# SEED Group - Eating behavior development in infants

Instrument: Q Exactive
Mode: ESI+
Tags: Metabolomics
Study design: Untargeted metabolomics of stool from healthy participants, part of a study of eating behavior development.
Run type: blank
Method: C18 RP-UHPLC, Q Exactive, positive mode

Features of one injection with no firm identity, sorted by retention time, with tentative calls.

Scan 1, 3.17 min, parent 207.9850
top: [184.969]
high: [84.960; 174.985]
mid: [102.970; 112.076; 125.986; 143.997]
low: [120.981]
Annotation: Reads as inorganic or metal-containing ion.

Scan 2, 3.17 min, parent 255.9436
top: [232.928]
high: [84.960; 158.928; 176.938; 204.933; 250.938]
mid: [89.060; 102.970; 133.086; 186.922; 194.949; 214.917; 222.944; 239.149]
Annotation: Reads as inorganic or metal-containing ion.

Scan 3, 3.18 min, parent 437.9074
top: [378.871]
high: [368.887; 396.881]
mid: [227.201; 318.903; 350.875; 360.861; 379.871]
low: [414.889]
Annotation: Reads as inorganic or metal-containing ion.

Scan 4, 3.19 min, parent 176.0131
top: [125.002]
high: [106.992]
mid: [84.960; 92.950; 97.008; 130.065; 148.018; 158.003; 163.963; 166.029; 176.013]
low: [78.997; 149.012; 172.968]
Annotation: Probably not a sample metabolite as such: calcium adduct ion, CaC6H6N3O+.

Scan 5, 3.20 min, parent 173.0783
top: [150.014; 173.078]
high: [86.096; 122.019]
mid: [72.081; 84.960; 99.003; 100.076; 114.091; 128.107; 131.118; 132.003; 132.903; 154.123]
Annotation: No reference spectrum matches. No confident formula. Small ions: 100.076 C5H10NO+.

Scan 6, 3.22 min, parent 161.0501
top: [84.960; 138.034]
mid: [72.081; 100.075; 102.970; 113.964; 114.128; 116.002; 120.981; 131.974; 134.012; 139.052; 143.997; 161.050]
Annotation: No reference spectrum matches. No confident formula.

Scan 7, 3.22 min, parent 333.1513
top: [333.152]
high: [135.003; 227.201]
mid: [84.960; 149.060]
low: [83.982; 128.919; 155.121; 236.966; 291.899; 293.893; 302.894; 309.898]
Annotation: The ion is C13H26NaO8+. This ion alone may not settle the call.

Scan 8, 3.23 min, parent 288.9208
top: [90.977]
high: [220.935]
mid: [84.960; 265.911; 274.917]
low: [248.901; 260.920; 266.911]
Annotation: Reads as inorganic or metal-containing ion.

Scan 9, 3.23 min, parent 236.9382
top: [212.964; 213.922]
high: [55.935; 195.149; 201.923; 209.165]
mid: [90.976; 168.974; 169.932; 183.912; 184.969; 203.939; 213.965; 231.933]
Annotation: Reads as inorganic or metal-containing ion.

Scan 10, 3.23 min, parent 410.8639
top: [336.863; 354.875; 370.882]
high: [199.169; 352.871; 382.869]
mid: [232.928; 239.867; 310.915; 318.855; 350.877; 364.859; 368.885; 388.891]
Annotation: Reads as inorganic or metal-containing ion.

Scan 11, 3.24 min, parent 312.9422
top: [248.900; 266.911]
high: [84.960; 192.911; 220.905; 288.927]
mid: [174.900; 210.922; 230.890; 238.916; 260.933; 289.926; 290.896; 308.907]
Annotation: Reads as inorganic or metal-containing ion.

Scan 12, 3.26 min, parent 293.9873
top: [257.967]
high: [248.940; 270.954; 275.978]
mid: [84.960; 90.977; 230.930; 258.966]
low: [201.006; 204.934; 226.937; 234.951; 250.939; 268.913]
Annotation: Reads as inorganic or metal-containing ion.

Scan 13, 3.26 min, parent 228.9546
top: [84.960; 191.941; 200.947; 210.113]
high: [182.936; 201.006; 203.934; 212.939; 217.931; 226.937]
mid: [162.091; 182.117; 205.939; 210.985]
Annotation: Reads as inorganic or metal-containing ion.

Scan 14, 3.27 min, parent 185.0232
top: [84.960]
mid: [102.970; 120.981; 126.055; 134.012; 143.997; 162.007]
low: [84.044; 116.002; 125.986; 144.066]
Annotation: Probably not a sample metabolite as such: calcium adduct ion, CaC5H9N2O3+.

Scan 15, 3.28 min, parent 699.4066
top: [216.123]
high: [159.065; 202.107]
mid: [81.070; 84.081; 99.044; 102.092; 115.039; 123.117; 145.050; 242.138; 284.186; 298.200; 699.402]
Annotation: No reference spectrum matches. Tentative formulas, best first: C35H59N2O12+, score 0.13. Small ions: 123.117 C9H15+, 115.039 C5H7O3+, 102.092 C5H12NO+, 99.044 C5H7O2+, 84.081 C5H10N+, 81.070 C6H9+.

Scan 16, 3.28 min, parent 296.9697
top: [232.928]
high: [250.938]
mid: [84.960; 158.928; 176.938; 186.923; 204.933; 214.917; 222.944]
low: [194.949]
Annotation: Reads as inorganic or metal-containing ion.

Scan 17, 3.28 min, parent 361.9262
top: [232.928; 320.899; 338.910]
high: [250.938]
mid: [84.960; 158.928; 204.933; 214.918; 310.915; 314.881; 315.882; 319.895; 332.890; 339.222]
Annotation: Reads as inorganic or metal-containing ion.

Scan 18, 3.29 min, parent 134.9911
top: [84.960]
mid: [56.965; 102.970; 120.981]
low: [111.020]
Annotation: Reads as inorganic or metal-containing ion.

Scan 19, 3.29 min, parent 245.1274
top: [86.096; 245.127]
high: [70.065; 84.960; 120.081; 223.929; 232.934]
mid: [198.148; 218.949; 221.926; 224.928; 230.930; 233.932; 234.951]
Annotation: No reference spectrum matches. No confident formula. Small ions: 120.081 C8H10N+, 86.096 C5H12N+, 70.065 C4H8N+.

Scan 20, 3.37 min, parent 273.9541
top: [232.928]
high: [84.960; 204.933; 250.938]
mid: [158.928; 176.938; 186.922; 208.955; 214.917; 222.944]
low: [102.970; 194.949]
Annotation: Reads as inorganic or metal-containing ion.

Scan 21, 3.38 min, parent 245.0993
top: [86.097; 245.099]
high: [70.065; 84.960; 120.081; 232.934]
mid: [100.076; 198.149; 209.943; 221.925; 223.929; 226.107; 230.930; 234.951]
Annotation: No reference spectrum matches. No confident formula. Small ions: 86.097 C5H12N+, 70.065 C4H8N+.

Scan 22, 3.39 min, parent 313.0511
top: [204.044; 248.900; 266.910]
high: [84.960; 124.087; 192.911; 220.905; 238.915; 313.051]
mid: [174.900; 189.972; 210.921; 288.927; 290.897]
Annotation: Reads as inorganic or metal-containing ion.

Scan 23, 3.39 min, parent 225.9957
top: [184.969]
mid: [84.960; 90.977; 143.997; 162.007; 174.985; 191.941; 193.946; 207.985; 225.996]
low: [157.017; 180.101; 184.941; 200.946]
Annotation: Reads as inorganic or metal-containing ion.

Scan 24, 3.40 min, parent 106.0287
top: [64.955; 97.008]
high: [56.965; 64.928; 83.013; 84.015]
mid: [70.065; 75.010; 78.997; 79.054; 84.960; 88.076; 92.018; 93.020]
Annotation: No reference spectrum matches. No confident formula.

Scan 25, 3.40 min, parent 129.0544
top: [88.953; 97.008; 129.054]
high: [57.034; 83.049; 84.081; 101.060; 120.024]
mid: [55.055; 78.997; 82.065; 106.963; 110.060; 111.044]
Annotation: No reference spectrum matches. No confident formula. Neutral losses: H2O to 111.044, CO to 101.060, CH2O2 to 83.049, C2H2O3 to 55.055. Small ions: 111.044 C6H7O2+, 101.060 C5H9O2+, 83.049 C5H7O+, 57.034 C3H5O+, 55.055 C4H7+.

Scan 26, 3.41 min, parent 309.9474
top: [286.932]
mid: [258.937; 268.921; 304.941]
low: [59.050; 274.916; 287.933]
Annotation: Reads as inorganic or metal-containing ion.

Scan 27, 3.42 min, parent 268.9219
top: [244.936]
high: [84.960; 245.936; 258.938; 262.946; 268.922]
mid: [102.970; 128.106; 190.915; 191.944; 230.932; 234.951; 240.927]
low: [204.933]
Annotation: Reads as inorganic or metal-containing ion.

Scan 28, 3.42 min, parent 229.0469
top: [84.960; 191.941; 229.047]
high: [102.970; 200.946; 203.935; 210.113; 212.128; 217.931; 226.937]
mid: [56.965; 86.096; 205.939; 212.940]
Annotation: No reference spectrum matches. No confident formula.

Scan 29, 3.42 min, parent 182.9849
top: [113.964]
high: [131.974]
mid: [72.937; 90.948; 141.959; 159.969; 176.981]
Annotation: Reads as inorganic or metal-containing ion.
